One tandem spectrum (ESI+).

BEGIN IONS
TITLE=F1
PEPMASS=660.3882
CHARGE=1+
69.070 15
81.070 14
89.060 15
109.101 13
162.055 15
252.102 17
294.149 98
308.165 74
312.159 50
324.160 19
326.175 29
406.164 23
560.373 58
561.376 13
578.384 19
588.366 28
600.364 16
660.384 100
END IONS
By mass alone: 109.101 C8H13+, 89.060 C4H9O2+, 81.070 C6H9+, 69.070 C5H9+. Often a marker: 89.060 (polyethylene glycol unit); isomers are possible. No confident formula. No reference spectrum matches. Retention time: 8.7 min.

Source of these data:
Species: Euphorbiaceae
Acquired on: Q-Exactive Plus
Preparation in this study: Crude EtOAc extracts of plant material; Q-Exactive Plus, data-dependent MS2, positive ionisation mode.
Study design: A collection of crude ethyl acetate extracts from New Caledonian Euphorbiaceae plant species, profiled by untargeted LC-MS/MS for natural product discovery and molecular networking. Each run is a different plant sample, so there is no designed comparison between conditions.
Setting: New Caledonia
Material: plant crude extract
Method: Q-Exactive Plus, ddMS2, positive mode
Extract: ethyl acetate
Project: New Caledonian Euphorbiaceae part1
Tags: euphorbiaceae, new-caledonia
MassIVE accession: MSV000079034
